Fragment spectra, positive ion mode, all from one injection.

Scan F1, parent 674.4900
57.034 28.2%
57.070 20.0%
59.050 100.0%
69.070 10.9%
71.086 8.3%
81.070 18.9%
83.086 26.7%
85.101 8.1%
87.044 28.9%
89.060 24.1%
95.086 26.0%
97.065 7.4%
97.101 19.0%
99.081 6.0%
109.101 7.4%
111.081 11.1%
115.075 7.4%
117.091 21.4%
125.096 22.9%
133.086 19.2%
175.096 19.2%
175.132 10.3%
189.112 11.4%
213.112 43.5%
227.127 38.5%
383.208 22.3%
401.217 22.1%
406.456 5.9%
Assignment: By mass alone: 125.096 C8H13O+, 109.101 C8H13+, 97.101 C7H13+, 95.086 C7H11+, 89.060 C4H9O2+, 87.044 C4H7O2+, 85.101 C6H13+, 83.086 C6H11+, 81.070 C6H9+, 71.086 C5H11+, 69.070 C5H9+, 59.050 C3H7O+, 57.070 C4H9+, 57.034 C3H5O+. Retention 5.5 min.

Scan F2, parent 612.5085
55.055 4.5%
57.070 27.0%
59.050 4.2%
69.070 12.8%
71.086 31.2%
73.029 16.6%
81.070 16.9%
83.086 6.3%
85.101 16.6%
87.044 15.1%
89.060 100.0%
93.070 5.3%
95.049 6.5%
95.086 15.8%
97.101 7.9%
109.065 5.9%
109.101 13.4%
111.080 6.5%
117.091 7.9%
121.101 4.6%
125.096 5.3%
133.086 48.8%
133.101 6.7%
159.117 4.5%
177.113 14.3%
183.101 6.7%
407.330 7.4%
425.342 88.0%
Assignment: Likely formula C32H66O9 ([M+NH4]+, ion C32H70NO9+). (p = 0.82). Retention 5.5 min.
Fragment ions: 55.055 C4H7+; 57.070 C4H9+; 59.050 C3H7O+; 69.070 C5H9+; 71.086 C5H11+; 73.029 C3H5O2+; 81.070 C6H9+; 83.086 C6H11+; 85.101 C6H13+; 87.044 C4H7O2+; 93.070 C7H9+; 95.049 C6H7O+; 95.086 C7H11+; 97.101 C7H13+; 109.065 C7H9O+; 109.101 C8H13+; 111.080 C7H11O+; 117.091 C6H13O2+; 121.101 C9H13+; 125.096 C8H13O+; 133.101 C10H13+; 159.117 C12H15+; 183.101 C10H15O3+
Chance of each structure for C32H66O9 [M+NH4]+: CCCCCCCCCCCCCCCCOCCOCCOCCOCCOCCOCCOCCOCCO, p=0.47; other, p=0.53

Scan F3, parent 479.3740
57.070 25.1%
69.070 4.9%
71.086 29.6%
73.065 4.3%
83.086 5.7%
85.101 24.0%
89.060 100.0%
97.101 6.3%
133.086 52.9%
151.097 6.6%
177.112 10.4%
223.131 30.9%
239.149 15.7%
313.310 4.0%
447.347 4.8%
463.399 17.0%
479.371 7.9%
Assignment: Tentative composition C27H52NaO5+. (p = 0.78). Retention 5.5 min.
Fragment ions: 57.070 C4H9+; 69.070 C5H9+; 71.086 C5H11+; 73.065 C4H9O+; 83.086 C6H11+; 85.101 C6H13+; 97.101 C7H13+; 151.097 C6H15O4+; 223.131 C11H20NaO3+; 313.310 C20H41O2+; 447.347 C26H48NaO4+; 479.371 C27H52NaO5+ precursor

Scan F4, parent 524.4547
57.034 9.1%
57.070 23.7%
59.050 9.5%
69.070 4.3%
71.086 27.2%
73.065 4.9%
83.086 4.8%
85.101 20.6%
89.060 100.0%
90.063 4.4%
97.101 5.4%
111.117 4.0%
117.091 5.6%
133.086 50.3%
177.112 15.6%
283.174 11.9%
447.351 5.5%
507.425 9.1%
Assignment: Tentatively CCCCCCCCCCCCCCCCOCCOCCOCCOCCOCCOCCO or a related isomer (C28H58O7, [M+NH4]+). (p = 0.65). Retention 5.5 min.
Fragment ions: 57.034 C3H5O+; 57.070 C4H9+; 59.050 C3H7O+; 69.070 C5H9+; 71.086 C5H11+; 73.065 C4H9O+; 83.086 C6H11+; 85.101 C6H13+; 97.101 C7H13+; 111.117 C8H15+; 117.091 C6H13O2+; 283.174 C12H27O7+; 507.425 C28H59O7+
Chance of each structure for C28H58O7 [M+NH4]+: CCCCCCCCCCCCCCCCOCCOCCOCCOCCOCCOCCO, p=0.65; other, p=0.35

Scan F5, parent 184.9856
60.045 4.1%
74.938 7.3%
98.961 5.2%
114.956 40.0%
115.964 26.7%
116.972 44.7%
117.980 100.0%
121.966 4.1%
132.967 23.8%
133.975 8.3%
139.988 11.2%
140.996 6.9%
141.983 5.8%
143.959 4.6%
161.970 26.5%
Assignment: Likely inorganic or metal-containing ion. (p = 0.80). Retention 5.5 min.

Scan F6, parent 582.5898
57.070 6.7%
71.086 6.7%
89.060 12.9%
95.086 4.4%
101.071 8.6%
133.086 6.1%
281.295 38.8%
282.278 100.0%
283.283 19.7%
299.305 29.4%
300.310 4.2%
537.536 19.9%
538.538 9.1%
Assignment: Tentative composition C36H76N3O2+. (p = 0.58). Retention 5.5 min.
Fragment ions: 57.070 C4H9+; 71.086 C5H11+; 95.086 C7H11+; 101.071 C4H9N2O+; 281.295 C18H37N2+; 282.278 C18H36NO+; 299.305 C18H39N2O+; 537.536 C34H69N2O2+
Chance of each structure for C36H72N2O2 [M+NH4]+: N-[2-(hexadecanoylamino)ethyl]octadecanamide, CCCCCCCCCCCCCCCCCC(=O)NCCNC(=O)CCCCCCCCCCCCCCC, p=0.16; other, p=0.84

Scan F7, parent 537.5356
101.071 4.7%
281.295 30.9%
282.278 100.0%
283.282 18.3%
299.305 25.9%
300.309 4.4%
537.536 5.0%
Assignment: Tentatively N-[2-(hexadecanoylamino)ethyl]hexadecanamide, CCCCCCCCCCCCCCCC(=O)NCCNC(=O)CCCCCCCCCCCCCCC or a related isomer (C34H68N2O2, [M+H]+). (p = 0.68). Retention 5.5 min.
Fragment ions: 101.071 C4H9N2O+; 281.295 C18H37N2+; 282.278 C18H36NO+; 299.305 C18H39N2O+; 537.536 C34H69N2O2+ precursor
Chance of each structure for C34H68N2O2 [M+H]+: N-[2-(hexadecanoylamino)ethyl]hexadecanamide, CCCCCCCCCCCCCCCC(=O)NCCNC(=O)CCCCCCCCCCCCCCC, p=0.68; other, p=0.32

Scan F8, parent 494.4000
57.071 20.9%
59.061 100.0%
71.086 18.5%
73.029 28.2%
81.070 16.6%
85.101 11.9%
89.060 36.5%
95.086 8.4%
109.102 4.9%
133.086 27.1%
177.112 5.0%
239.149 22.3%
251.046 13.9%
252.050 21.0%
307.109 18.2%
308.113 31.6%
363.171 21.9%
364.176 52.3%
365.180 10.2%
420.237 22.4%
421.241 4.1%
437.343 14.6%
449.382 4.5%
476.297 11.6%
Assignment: By mass alone: 133.086 C6H13O3+, 95.086 C7H11+, 89.060 C4H9O2+, 85.101 C6H13+, 81.070 C6H9+, 73.029 C3H5O2+, 71.086 C5H11+, 59.061 C2H7N2+, 57.071 C4H9+. Retention 5.5 min.

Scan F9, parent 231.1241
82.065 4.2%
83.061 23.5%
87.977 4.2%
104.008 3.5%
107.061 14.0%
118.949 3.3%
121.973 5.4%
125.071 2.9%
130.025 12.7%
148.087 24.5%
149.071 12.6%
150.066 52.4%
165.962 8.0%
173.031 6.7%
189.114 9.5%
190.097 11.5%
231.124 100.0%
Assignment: Likely formula C12H14N4O ([M+H]+, ion C12H15N4O+). A better scan would help confirm this. (p = 0.88). Retention 5.5 min.
Fragment ions: 82.065 C5H8N+; 83.061 C4H7N2+; 107.061 C6H7N2+; 125.071 C6H9N2O+; 148.087 C8H10N3+; 149.071 C8H9N2O+; 150.066 C7H8N3O+; 189.114 C10H13N4+; 190.097 C10H12N3O+; 231.124 C12H15N4O+ precursor

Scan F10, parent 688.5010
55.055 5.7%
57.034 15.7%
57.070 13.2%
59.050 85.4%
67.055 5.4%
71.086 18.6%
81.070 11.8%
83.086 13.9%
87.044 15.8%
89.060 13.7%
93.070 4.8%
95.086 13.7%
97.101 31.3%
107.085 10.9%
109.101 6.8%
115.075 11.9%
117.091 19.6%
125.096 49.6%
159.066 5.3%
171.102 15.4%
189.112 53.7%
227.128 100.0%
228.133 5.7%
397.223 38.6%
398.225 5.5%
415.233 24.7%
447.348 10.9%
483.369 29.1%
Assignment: Tentative composition C37H70NO10+. Retention 5.6 min.
Fragment ions: 55.055 C4H7+; 57.034 C3H5O+; 57.070 C4H9+; 59.050 C3H7O+; 67.055 C5H7+; 71.086 C5H11+; 81.070 C6H9+; 83.086 C6H11+; 87.044 C4H7O2+; 93.070 C7H9+; 95.086 C7H11+; 97.101 C7H13+; 107.085 C8H11+; 109.101 C8H13+; 115.075 C6H11O2+; 117.091 C6H13O2+; 125.096 C8H13O+; 159.066 C7H11O4+; 171.102 C9H15O3+; 189.112 C9H17O4+; 227.128 C12H19O4+; 415.233 C21H35O8+; 483.369 C28H51O6+

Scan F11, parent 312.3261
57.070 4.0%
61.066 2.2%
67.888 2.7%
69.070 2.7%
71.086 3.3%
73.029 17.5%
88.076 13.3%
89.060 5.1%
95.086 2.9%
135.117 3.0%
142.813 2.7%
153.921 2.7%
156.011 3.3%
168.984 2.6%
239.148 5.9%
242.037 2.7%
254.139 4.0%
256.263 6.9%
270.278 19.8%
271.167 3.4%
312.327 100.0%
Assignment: Tentative composition C20H42NO+. (p = 0.84). Retention 5.6 min.
Fragment ions: 57.070 C4H9+; 61.066 C3H9O+; 69.070 C5H9+; 71.086 C5H11+; 88.076 C4H10NO+; 95.086 C7H11+; 135.117 C10H15+; 256.263 C16H34NO+; 270.278 C17H36NO+; 312.327 C20H42NO+ precursor

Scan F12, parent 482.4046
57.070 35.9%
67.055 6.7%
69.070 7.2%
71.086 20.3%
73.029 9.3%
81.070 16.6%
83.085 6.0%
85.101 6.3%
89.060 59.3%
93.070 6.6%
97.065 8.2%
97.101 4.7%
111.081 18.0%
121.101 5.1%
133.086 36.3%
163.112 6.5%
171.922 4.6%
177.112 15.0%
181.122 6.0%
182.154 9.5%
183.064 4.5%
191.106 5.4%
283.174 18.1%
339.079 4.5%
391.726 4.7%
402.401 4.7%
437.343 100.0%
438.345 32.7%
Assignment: Likely formula C25H52O7 ([M+NH4]+, ion C25H56NO7+). (p = 0.84). Retention 5.6 min.
Fragment ions: 57.070 C4H9+; 67.055 C5H7+; 69.070 C5H9+; 71.086 C5H11+; 73.029 C3H5O2+; 81.070 C6H9+; 83.085 C6H11+; 85.101 C6H13+; 93.070 C7H9+; 97.065 C6H9O+; 97.101 C7H13+; 111.081 C7H11O+; 121.101 C9H13+; 163.112 C11H15O+; 181.122 C11H17O2+; 182.154 C11H20NO+; 191.106 C12H15O2+; 283.174 C12H27O7+
Chance of each structure for C25H52O7 [M+NH4]+: CCCCCCCCCCCCCOCCOCCOCCOCCOCCOCCO, p=0.09; CCCCCCCCCCCC(C)OCCOCCOCCOCCOCCOCCO (in silico), p=0.03; other, p=0.88

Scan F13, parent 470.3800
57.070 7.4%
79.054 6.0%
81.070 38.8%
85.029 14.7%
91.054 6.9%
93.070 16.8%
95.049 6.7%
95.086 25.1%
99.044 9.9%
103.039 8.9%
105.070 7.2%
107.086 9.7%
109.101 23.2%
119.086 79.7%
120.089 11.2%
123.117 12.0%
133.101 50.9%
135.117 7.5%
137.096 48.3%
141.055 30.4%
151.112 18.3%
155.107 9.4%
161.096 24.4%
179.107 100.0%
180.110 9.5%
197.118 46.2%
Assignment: By mass alone: 135.117 C10H15+, 133.101 C10H13+, 123.117 C9H15+, 119.086 C9H11+, 109.101 C8H13+, 107.086 C8H11+, 105.070 C8H9+, 103.039 C4H7O3+, 95.086 C7H11+, 93.070 C7H9+, 91.054 C7H7+, 85.029 C4H5O2+, 81.070 C6H9+, 79.054 C6H7+, 57.070 C4H9+. Retention 5.6 min.

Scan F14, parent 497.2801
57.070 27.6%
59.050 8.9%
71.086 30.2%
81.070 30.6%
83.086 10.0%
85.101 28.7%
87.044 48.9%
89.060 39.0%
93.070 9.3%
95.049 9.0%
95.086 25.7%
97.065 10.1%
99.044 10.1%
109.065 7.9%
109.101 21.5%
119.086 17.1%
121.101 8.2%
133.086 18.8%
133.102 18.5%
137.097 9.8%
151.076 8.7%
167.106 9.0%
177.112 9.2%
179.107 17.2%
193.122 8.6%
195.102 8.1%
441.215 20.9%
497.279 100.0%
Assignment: Likely formula C28H43O4P ([M+Na]+, ion C28H43NaO4P+). Another ion of the same compound would help confirm this. (p = 0.81). Retention 5.6 min.
Fragment ions: 57.070 C4H9+; 59.050 C3H7O+; 71.086 C5H11+; 81.070 C6H9+; 83.086 C6H11+; 85.101 C6H13+; 93.070 C7H9+; 95.049 C6H7O+; 95.086 C7H11+; 97.065 C6H9O+; 109.065 C7H9O+; 109.101 C8H13+; 119.086 C9H11+; 121.101 C9H13+; 133.102 C10H13+; 137.097 C9H13O+; 441.215 C24H35NaO4P+; 497.279 C28H43NaO4P+ precursor

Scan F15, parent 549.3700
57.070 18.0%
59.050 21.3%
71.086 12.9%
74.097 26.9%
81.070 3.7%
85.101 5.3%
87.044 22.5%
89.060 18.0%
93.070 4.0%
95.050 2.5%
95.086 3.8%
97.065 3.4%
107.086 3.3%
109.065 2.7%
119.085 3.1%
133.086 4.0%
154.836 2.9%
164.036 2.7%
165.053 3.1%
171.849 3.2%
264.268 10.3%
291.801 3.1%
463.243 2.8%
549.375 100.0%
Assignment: By mass alone: 119.085 C9H11+, 109.065 C7H9O+, 107.086 C8H11+, 97.065 C6H9O+, 95.086 C7H11+, 95.050 C6H7O+, 93.070 C7H9+, 89.060 C4H9O2+, 87.044 C4H7O2+, 85.101 C6H13+, 81.070 C6H9+, 74.097 C4H12N+, 71.086 C5H11+, 59.050 C3H7O+, 57.070 C4H9+. Retention 5.6 min.

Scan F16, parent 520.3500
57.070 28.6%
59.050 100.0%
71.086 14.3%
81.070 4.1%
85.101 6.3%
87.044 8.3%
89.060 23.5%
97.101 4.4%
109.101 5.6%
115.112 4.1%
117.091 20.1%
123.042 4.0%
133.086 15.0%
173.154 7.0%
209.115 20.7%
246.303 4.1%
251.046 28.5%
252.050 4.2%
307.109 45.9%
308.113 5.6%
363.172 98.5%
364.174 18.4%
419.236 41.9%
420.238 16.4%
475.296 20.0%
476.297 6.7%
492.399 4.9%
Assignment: By mass alone: 109.101 C8H13+, 89.060 C4H9O2+, 87.044 C4H7O2+, 85.101 C6H13+, 71.086 C5H11+, 59.050 C3H7O+, 57.070 C4H9+. Retention 5.6 min.

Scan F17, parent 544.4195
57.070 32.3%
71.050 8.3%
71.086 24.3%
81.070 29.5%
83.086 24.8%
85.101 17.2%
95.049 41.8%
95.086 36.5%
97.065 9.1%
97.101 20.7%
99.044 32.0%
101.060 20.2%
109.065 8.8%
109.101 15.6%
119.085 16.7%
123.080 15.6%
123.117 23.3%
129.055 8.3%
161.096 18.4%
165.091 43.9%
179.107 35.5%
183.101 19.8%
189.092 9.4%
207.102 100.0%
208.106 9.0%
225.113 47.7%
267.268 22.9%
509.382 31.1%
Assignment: Likely formula C30H54O7 ([M+NH4]+, ion C30H58NO7+). (p = 0.83). Retention 5.6 min.
Fragment ions: 57.070 C4H9+; 71.050 C4H7O+; 71.086 C5H11+; 81.070 C6H9+; 83.086 C6H11+; 85.101 C6H13+; 95.049 C6H7O+; 95.086 C7H11+; 97.065 C6H9O+; 97.101 C7H13+; 99.044 C5H7O2+; 101.060 C5H9O2+; 109.065 C7H9O+; 109.101 C8H13+; 119.085 C9H11+; 123.080 C8H11O+; 123.117 C9H15+; 129.055 C6H9O3+; 161.096 C11H13O+; 165.091 C10H13O2+; 179.107 C11H15O2+; 183.101 C10H15O3+; 189.092 C12H13O2+; 207.102 C12H15O3+; 225.113 C12H17O4+; 267.268 C18H35O+; 509.382 C30H53O6+

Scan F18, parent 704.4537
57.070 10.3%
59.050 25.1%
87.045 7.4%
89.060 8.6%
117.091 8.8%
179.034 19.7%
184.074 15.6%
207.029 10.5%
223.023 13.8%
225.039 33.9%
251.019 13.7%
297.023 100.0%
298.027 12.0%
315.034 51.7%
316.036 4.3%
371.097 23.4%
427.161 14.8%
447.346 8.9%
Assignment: By mass alone: 89.060 C4H9O2+, 87.045 C4H7O2+, 59.050 C3H7O+, 57.070 C4H9+. Candidate ion formulas, none certain: C36H67NO10P+ 0.13. Retention 5.6 min.

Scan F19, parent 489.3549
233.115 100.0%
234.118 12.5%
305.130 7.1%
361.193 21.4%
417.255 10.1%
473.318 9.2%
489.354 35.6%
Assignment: Likely formula C28H50O5 ([M+Na]+, ion C28H50NaO5+). (p = 0.90). Retention 5.7 min.
Fragment ions: 233.115 C12H18NaO3+; 489.354 C28H50NaO5+ precursor

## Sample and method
Organism: Homo sapiens
MS platform: Q Exactive
Method: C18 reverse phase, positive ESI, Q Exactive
Material: oral cavity swab
Extract: ethanol-water (9:1)
Time: day 1
